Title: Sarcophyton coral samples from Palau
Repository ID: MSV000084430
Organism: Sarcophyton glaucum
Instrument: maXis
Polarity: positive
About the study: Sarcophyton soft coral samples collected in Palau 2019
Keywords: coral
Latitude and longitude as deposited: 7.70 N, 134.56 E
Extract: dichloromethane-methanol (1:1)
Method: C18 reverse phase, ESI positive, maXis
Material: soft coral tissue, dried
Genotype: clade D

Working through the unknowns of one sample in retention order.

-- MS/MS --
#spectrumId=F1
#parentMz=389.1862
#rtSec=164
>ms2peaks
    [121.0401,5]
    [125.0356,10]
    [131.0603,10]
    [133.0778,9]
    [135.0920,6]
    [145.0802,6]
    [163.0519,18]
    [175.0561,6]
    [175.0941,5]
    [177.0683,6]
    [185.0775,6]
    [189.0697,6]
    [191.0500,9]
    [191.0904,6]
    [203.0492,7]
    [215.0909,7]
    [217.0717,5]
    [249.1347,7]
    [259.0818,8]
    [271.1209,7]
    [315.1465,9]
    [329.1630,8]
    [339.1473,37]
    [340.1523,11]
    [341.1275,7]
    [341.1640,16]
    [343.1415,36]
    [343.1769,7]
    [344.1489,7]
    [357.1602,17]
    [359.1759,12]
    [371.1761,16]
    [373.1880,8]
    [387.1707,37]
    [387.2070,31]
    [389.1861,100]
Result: Precursor loses H2O to 371.1761, CH2O to 359.1759, CH4O to 357.1602. By mass alone: 135.0920 C8H11N2+.

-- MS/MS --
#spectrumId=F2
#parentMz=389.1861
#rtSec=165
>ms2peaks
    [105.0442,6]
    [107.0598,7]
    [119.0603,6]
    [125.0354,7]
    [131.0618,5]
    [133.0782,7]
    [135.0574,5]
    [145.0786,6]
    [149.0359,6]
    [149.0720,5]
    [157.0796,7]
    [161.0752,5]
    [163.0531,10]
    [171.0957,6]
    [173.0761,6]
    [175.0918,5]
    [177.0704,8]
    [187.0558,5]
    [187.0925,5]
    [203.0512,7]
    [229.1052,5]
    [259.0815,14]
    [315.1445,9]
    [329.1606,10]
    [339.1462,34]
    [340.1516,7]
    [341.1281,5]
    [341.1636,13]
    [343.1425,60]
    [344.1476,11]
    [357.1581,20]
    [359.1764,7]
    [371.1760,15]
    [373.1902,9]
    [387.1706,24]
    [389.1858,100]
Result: Precursor loses H2O to 371.1760, CH4O to 357.1581, C2H6O to 343.1425. By mass alone: 119.0603 C7H7N2+, 107.0598 C6H7N2+, 105.0442 C6H5N2+.

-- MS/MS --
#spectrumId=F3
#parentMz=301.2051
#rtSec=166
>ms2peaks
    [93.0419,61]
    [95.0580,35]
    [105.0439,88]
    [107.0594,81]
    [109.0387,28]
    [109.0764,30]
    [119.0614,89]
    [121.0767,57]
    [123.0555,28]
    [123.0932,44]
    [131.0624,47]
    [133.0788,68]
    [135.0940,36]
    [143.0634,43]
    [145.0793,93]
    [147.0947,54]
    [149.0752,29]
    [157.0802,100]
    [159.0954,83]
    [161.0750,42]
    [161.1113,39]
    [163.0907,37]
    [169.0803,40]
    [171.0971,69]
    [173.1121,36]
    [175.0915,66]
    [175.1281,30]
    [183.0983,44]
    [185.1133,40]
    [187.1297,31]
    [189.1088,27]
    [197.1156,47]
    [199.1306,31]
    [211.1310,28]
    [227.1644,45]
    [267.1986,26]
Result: By mass alone: 109.0764 C6H9N2+.

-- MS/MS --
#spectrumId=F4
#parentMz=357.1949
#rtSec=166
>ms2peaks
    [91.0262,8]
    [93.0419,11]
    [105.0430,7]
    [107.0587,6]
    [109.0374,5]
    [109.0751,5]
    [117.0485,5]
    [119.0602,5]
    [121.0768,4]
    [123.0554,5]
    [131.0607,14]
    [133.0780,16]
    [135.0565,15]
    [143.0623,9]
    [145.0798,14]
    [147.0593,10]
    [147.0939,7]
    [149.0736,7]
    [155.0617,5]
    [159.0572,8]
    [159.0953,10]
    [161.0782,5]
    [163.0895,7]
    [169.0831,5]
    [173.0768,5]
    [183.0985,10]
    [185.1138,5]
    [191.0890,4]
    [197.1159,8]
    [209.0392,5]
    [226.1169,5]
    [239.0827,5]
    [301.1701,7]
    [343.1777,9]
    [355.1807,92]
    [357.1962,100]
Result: By mass alone: 123.0554 C6H7N2O+, 119.0602 C7H7N2+.

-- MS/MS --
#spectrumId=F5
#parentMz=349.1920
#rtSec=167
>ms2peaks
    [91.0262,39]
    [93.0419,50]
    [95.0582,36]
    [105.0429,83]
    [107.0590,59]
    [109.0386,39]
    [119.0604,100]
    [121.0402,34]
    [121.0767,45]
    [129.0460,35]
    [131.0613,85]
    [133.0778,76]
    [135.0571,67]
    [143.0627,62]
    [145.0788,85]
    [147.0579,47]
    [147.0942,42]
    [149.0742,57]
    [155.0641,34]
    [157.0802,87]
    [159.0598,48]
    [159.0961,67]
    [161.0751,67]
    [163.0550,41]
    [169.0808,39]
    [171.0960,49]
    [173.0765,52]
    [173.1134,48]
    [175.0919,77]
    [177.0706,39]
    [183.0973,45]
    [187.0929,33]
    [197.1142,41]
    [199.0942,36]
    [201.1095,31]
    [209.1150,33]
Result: By mass alone: 119.0604 C7H7N2+.

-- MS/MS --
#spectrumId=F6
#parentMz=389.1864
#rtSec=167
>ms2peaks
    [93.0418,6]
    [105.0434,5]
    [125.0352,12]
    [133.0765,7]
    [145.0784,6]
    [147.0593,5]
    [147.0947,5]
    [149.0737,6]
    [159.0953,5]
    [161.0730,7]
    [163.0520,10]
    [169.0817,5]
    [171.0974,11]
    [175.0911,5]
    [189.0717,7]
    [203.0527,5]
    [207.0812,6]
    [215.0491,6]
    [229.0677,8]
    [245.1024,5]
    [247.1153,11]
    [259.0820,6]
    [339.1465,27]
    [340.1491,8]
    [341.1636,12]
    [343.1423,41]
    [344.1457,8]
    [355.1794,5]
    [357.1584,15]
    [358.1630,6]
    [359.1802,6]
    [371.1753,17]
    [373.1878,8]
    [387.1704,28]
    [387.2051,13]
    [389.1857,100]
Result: Precursor loses H2O to 371.1753, CH4O to 357.1584. By mass alone: 125.0352 C5H5N2O2+.

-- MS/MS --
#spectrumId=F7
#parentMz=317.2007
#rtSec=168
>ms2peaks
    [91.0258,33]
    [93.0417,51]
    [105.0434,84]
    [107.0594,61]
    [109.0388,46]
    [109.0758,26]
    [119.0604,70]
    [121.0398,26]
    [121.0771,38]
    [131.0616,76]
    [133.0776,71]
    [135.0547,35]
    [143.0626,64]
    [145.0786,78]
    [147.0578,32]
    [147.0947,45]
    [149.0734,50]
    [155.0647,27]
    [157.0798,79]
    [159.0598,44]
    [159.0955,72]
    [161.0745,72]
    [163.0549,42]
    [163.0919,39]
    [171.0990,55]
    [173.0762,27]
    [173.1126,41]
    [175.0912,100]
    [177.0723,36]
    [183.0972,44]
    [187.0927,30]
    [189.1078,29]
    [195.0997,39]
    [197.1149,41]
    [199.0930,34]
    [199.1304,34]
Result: By mass alone: 163.0549 C13H7+, 119.0604 C7H7N2+, 109.0758 C6H9N2+.

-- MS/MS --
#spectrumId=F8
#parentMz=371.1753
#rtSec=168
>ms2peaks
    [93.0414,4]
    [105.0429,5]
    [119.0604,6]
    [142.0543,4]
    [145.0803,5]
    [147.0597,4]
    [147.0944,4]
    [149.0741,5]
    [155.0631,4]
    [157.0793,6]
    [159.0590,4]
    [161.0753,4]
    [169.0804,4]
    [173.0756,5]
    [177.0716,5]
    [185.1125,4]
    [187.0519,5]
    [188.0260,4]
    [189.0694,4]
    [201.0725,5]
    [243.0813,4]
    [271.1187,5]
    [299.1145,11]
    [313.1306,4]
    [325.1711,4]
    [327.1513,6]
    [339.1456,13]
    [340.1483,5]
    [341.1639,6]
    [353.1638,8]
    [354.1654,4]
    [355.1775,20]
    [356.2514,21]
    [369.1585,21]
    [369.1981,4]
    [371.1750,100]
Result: Precursor loses H2O to 353.1638, CH2O to 341.1639. By mass alone: 119.0604 C7H7N2+.

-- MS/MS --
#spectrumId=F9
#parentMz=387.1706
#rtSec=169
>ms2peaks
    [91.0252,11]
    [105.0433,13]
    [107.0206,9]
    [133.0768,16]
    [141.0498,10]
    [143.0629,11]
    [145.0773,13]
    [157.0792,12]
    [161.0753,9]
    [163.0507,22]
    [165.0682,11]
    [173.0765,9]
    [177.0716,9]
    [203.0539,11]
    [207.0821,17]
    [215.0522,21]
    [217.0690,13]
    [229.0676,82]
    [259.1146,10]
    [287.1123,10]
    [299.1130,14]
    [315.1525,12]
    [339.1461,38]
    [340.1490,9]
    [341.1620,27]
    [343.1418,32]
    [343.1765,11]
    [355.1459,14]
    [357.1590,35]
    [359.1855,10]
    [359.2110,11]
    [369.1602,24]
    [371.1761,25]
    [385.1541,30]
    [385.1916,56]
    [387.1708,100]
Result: Precursor loses H2O to 369.1602, CH2O to 357.1590.

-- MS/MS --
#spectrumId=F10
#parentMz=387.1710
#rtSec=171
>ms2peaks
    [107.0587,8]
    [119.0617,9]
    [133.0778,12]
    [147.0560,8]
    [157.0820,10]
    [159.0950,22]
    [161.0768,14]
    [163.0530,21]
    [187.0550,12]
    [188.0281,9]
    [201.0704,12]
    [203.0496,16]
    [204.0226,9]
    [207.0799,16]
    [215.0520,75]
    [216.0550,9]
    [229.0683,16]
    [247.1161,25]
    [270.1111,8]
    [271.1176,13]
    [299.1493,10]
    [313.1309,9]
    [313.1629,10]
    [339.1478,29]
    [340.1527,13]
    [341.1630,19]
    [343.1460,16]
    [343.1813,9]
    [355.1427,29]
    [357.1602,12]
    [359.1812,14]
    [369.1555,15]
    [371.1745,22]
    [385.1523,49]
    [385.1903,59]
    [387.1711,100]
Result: Precursor loses CH2O to 357.1602, CO2 to 343.1813.

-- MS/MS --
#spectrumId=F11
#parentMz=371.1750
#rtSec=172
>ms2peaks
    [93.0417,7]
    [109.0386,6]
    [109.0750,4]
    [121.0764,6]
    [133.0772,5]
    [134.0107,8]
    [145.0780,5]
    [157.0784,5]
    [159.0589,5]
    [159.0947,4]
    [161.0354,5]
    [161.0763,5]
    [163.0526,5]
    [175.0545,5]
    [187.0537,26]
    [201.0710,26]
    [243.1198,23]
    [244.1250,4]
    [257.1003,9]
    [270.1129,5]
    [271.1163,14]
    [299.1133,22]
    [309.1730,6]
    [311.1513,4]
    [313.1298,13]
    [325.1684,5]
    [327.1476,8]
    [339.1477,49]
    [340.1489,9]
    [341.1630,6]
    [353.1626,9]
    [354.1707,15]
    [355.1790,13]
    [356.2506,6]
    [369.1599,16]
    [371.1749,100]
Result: Precursor loses CH2O to 341.1630, CH4O to 339.1477, CH2O2 to 325.1684.

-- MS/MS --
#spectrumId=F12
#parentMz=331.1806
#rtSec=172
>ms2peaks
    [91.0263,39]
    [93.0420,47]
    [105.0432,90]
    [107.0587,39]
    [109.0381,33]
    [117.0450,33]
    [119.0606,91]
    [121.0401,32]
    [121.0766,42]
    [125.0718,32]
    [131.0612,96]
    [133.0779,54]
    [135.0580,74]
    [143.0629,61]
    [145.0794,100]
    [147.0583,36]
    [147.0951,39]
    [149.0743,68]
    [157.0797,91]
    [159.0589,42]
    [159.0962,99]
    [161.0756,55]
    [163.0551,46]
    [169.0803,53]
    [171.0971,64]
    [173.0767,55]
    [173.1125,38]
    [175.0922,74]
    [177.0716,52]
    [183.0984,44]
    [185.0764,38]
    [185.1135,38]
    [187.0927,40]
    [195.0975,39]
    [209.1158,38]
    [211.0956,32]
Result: By mass alone: 119.0606 C7H7N2+, 117.0450 C7H5N2+.

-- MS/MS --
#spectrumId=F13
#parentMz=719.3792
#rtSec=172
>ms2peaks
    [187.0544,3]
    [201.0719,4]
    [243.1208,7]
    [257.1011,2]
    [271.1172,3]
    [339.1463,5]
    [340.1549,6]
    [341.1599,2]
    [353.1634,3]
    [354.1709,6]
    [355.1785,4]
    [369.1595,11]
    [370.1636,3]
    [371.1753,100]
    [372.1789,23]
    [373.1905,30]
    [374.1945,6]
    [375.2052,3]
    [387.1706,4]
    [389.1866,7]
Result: Candidate ion formulas, none certain: C34H59N2O12S+, score 0.23.

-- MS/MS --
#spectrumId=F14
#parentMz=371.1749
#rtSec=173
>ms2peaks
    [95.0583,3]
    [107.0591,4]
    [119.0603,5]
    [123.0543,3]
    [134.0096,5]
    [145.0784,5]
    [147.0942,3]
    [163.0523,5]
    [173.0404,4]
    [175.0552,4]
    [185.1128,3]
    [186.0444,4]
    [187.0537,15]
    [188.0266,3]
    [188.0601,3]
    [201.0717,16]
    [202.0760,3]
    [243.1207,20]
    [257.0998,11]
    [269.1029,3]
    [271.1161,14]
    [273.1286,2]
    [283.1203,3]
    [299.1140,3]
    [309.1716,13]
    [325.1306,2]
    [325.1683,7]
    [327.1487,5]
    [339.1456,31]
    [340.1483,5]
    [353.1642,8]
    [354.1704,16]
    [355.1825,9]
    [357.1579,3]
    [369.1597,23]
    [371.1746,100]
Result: Precursor loses H2O to 353.1642, CH2O2 to 325.1683. By mass alone: 119.0603 C7H7N2+.

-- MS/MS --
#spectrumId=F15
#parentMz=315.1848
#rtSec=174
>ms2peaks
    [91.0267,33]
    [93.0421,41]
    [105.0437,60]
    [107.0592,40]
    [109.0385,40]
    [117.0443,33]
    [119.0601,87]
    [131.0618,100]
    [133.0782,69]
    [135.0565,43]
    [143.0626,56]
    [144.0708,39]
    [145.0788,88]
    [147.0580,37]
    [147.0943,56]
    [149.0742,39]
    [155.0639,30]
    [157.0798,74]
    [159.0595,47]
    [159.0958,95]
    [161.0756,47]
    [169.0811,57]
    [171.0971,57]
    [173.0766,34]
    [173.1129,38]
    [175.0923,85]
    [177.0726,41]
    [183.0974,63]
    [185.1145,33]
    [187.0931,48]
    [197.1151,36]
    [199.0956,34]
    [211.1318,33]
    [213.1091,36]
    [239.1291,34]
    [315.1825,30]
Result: By mass alone: 119.0601 C7H7N2+, 117.0443 C7H5N2+.

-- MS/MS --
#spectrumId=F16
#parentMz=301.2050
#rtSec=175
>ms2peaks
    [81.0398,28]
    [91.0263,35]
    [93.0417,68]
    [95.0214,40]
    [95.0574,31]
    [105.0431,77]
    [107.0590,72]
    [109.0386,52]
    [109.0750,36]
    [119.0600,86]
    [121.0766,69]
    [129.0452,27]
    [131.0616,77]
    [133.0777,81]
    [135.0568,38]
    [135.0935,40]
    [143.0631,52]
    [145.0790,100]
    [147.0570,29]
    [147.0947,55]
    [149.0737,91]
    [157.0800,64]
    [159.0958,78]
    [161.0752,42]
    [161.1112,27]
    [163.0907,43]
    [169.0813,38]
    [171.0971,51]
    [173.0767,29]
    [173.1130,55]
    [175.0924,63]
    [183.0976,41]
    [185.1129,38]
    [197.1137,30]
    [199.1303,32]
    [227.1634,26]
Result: Not annotated.
